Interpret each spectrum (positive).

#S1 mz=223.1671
93.070, int 100 C7H9+
109.102, int 77 C8H13+
55.054, int 75 C4H7+
95.084, int 69
67.053, int 62 C5H7+
190.852, int 46
43.054, int 44 C3H7+
207.032, int 41
223.166, int 40 C12H24NaO2+ precursor
81.067, int 32
121.098, int 30
109.030, int 28
208.001, int 27
181.102, int 27
145.102, int 22
107.084, int 19
190.994, int 19
91.052, int 18
79.056, int 15
121.060, int 11
163.150, int 10
83.050, int 9 C5H7O+
Call: Ion formula probably C12H24NaO2+. (p = 0.79).
Chance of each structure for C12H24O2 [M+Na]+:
  2-Nonanone propyleneglycol acetal, CCCCCCCC1(C)OCC(C)O1 (0.07)
  Nonanal propyleneglycol acetal, CCCCCCCCC1OCC(C)O1 (0.04)
  not listed (0.89)

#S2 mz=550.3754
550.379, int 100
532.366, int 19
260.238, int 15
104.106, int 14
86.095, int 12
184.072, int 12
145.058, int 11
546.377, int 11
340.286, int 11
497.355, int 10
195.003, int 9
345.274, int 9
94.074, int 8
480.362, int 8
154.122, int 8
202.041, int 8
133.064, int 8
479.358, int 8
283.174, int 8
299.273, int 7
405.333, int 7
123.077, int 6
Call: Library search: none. No confident formula. Losses from the precursor: H2O to 532.366. Fragments with one fitting formula: 104.106 C5H14NO+, 86.095 C5H12N+. Often a marker: 104.106 (choline); isomers are possible.

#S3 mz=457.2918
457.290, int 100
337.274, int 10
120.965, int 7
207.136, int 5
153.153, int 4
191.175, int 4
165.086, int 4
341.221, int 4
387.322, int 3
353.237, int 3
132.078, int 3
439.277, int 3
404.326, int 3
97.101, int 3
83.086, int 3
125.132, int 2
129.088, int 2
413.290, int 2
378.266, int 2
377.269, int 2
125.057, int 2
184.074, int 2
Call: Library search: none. No confident formula. Fragments with one fitting formula: 125.132 C9H17+, 97.101 C7H13+, 83.086 C6H11+.

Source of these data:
Species: Homo sapiens
MS platform: 6545 Q-TOF LC/MS
Dataset: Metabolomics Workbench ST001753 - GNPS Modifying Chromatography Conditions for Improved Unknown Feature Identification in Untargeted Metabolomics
